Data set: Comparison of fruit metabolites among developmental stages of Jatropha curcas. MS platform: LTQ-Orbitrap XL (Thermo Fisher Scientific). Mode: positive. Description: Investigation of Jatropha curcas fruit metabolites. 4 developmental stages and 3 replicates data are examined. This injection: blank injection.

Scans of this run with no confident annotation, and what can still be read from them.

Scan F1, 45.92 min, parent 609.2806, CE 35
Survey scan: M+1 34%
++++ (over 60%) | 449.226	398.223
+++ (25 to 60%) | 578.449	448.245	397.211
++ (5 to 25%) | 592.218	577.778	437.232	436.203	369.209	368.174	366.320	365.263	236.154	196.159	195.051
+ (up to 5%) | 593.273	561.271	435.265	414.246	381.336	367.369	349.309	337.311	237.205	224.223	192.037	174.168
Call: [M+H]+ of C33H40N2O9; best candidate, uncertain: Reserpine, COC(=O)C1C2CC3c4[nH]c5cc(OC)ccc5c4CCN3CC2CC(OC(=O)c2cc(OC)c(OC)c(OC)c2)C1OC. A better scan would help confirm this. Confidence 0.52.
Candidates for C33H40N2O9 [M+H]+, with the chance of each: Reserpine, COC(=O)C1C2CC3c4[nH]c5cc(OC)ccc5c4CCN3CC2CC(OC(=O)c2cc(OC)c(OC)c(OC)c2)C1OC (0.52); Methoserpidine, COC(=O)C1C2CC3c4[nH]c5ccc(OC)cc5c4CCN3CC2CC(OC(=O)c2cc(OC)c(OC)c(OC)c2)C1OC (0.07); other (0.41)

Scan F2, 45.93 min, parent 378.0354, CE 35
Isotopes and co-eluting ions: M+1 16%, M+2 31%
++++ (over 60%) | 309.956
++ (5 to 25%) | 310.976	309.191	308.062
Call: Reads as inorganic or metal-containing ion. A better scan would help confirm this. Confidence 0.78.

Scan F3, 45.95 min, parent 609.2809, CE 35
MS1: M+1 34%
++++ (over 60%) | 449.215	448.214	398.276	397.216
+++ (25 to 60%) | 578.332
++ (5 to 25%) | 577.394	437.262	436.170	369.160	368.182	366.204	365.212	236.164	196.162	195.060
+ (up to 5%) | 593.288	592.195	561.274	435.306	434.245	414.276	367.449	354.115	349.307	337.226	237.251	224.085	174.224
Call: Tentative composition C33H41N2O9+. A better scan would help confirm this. Confidence 0.75.

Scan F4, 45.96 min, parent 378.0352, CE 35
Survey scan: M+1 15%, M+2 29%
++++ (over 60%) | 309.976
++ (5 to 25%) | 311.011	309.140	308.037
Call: Reads as inorganic or metal-containing ion. A better scan would help confirm this. Confidence 0.78.

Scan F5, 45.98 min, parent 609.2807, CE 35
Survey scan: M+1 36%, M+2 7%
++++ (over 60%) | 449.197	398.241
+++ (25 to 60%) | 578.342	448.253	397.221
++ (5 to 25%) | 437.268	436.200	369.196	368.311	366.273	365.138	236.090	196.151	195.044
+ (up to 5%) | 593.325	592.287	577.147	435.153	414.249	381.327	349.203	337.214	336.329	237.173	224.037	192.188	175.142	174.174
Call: [M+H]+ of C33H40N2O9; best candidate, uncertain: Reserpine, COC(=O)C1C2CC3c4[nH]c5cc(OC)ccc5c4CCN3CC2CC(OC(=O)c2cc(OC)c(OC)c(OC)c2)C1OC. A better scan would help confirm this. Confidence 0.52.
Candidates for C33H40N2O9 [M+H]+, with the chance of each: Reserpine, COC(=O)C1C2CC3c4[nH]c5cc(OC)ccc5c4CCN3CC2CC(OC(=O)c2cc(OC)c(OC)c(OC)c2)C1OC (0.52); Methoserpidine, COC(=O)C1C2CC3c4[nH]c5ccc(OC)cc5c4CCN3CC2CC(OC(=O)c2cc(OC)c(OC)c(OC)c2)C1OC (0.07); other (0.41)

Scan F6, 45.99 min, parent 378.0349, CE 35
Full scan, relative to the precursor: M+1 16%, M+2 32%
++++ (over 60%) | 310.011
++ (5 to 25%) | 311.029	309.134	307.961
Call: Reads as inorganic or metal-containing ion. A better scan would help confirm this. Confidence 0.78.

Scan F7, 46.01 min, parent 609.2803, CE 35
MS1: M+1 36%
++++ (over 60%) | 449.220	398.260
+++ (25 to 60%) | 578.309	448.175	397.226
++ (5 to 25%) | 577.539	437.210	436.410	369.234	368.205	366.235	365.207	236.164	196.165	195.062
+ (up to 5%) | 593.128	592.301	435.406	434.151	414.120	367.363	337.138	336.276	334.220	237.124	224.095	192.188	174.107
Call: [M+H]+ of C33H40N2O9; best candidate, uncertain: Reserpine, COC(=O)C1C2CC3c4[nH]c5cc(OC)ccc5c4CCN3CC2CC(OC(=O)c2cc(OC)c(OC)c(OC)c2)C1OC. A better scan would help confirm this. Confidence 0.52.
Candidates for C33H40N2O9 [M+H]+, with the chance of each: Reserpine, COC(=O)C1C2CC3c4[nH]c5cc(OC)ccc5c4CCN3CC2CC(OC(=O)c2cc(OC)c(OC)c(OC)c2)C1OC (0.52); Methoserpidine, COC(=O)C1C2CC3c4[nH]c5ccc(OC)cc5c4CCN3CC2CC(OC(=O)c2cc(OC)c(OC)c(OC)c2)C1OC (0.07); other (0.41)

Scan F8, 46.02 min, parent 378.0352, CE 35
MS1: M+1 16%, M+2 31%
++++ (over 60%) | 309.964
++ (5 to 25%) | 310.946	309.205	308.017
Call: Reads as inorganic or metal-containing ion. Confidence 0.80.

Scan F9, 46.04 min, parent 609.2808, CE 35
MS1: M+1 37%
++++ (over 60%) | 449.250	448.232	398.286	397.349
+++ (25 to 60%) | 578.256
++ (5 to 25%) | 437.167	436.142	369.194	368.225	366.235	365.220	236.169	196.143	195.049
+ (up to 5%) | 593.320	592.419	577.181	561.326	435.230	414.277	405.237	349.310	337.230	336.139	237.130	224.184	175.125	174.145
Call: Tentative composition C33H41N2O9+. A better scan would help confirm this. Confidence 0.75.

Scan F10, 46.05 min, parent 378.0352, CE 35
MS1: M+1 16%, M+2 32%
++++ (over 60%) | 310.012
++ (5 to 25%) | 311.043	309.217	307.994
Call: Reads as inorganic or metal-containing ion. A better scan would help confirm this. Confidence 0.78.

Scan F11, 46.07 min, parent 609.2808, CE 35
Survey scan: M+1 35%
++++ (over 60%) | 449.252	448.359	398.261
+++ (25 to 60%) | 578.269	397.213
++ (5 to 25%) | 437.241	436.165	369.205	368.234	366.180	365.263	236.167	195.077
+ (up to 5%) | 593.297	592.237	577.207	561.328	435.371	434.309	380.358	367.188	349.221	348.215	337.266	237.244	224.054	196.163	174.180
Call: Tentative composition C33H41N2O9+. Confidence 0.52.
Candidates for C33H40N2O9 [M+H]+, with the chance of each: Reserpine, COC(=O)C1C2CC3c4[nH]c5cc(OC)ccc5c4CCN3CC2CC(OC(=O)c2cc(OC)c(OC)c(OC)c2)C1OC (0.30); Methoserpidine, COC(=O)C1C2CC3c4[nH]c5ccc(OC)cc5c4CCN3CC2CC(OC(=O)c2cc(OC)c(OC)c(OC)c2)C1OC (0.05); other (0.65)

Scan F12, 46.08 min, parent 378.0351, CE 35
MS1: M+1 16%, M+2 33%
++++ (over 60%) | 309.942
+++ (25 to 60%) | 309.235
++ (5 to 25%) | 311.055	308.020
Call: Reads as inorganic or metal-containing ion. A better scan would help confirm this. Confidence 0.78.

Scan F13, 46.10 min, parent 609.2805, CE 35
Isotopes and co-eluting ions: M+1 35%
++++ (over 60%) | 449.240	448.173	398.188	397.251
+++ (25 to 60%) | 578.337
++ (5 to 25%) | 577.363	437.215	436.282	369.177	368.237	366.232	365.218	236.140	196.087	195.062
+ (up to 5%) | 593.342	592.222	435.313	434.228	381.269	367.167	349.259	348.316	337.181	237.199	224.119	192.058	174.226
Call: [M+H]+ of C33H40N2O9; best candidate, uncertain: Reserpine, COC(=O)C1C2CC3c4[nH]c5cc(OC)ccc5c4CCN3CC2CC(OC(=O)c2cc(OC)c(OC)c(OC)c2)C1OC. A better scan would help confirm this. Confidence 0.52.
Candidates for C33H40N2O9 [M+H]+, with the chance of each: Reserpine, COC(=O)C1C2CC3c4[nH]c5cc(OC)ccc5c4CCN3CC2CC(OC(=O)c2cc(OC)c(OC)c(OC)c2)C1OC (0.52); Methoserpidine, COC(=O)C1C2CC3c4[nH]c5ccc(OC)cc5c4CCN3CC2CC(OC(=O)c2cc(OC)c(OC)c(OC)c2)C1OC (0.07); other (0.41)

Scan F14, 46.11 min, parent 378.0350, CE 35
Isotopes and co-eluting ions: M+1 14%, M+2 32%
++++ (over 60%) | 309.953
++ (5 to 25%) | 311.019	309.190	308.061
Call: Reads as inorganic or metal-containing ion. A better scan would help confirm this. Confidence 0.78.

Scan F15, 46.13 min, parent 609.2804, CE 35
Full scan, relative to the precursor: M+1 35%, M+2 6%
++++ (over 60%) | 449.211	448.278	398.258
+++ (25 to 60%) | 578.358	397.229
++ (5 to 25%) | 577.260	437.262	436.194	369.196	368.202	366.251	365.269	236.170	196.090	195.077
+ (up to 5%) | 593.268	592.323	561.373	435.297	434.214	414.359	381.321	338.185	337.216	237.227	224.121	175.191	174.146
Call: [M+H]+ of C33H40N2O9; best candidate, uncertain: Reserpine, COC(=O)C1C2CC3c4[nH]c5cc(OC)ccc5c4CCN3CC2CC(OC(=O)c2cc(OC)c(OC)c(OC)c2)C1OC. A better scan would help confirm this. Confidence 0.52.
Candidates for C33H40N2O9 [M+H]+, with the chance of each: Reserpine, COC(=O)C1C2CC3c4[nH]c5cc(OC)ccc5c4CCN3CC2CC(OC(=O)c2cc(OC)c(OC)c(OC)c2)C1OC (0.52); Methoserpidine, COC(=O)C1C2CC3c4[nH]c5ccc(OC)cc5c4CCN3CC2CC(OC(=O)c2cc(OC)c(OC)c(OC)c2)C1OC (0.07); other (0.41)

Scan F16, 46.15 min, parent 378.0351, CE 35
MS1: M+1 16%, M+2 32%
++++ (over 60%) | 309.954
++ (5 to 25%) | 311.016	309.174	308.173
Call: Reads as inorganic or metal-containing ion. A better scan would help confirm this. Confidence 0.78.

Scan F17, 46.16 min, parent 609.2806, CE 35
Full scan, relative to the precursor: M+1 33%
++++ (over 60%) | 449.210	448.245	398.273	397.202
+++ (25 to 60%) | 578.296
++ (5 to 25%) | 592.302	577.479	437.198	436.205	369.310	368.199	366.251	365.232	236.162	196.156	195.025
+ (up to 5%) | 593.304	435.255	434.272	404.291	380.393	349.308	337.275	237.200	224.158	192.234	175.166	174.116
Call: [M+H]+ of C33H40N2O9; best candidate, uncertain: Reserpine, COC(=O)C1C2CC3c4[nH]c5cc(OC)ccc5c4CCN3CC2CC(OC(=O)c2cc(OC)c(OC)c(OC)c2)C1OC. A better scan would help confirm this. Confidence 0.52.
Candidates for C33H40N2O9 [M+H]+, with the chance of each: Reserpine, COC(=O)C1C2CC3c4[nH]c5cc(OC)ccc5c4CCN3CC2CC(OC(=O)c2cc(OC)c(OC)c(OC)c2)C1OC (0.52); Methoserpidine, COC(=O)C1C2CC3c4[nH]c5ccc(OC)cc5c4CCN3CC2CC(OC(=O)c2cc(OC)c(OC)c(OC)c2)C1OC (0.07); other (0.41)

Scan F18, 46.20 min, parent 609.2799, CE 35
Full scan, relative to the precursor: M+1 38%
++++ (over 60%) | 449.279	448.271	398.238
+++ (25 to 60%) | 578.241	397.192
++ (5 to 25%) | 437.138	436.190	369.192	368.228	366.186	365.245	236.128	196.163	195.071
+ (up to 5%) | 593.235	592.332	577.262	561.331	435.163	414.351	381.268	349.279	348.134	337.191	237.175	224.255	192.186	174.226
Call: Neutral losses: CH5N to 578.241. [M+H]+ of C33H40N2O9; best candidate, uncertain: Reserpine, COC(=O)C1C2CC3c4[nH]c5cc(OC)ccc5c4CCN3CC2CC(OC(=O)c2cc(OC)c(OC)c(OC)c2)C1OC. A better scan would help confirm this. Confidence 0.52.
Candidates for C33H40N2O9 [M+H]+, with the chance of each: Reserpine, COC(=O)C1C2CC3c4[nH]c5cc(OC)ccc5c4CCN3CC2CC(OC(=O)c2cc(OC)c(OC)c(OC)c2)C1OC (0.52); Methoserpidine, COC(=O)C1C2CC3c4[nH]c5ccc(OC)cc5c4CCN3CC2CC(OC(=O)c2cc(OC)c(OC)c(OC)c2)C1OC (0.07); other (0.41)

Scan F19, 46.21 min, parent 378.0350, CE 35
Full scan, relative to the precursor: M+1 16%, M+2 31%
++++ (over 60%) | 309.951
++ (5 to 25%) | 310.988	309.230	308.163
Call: Reads as inorganic or metal-containing ion. A better scan would help confirm this. Confidence 0.78.
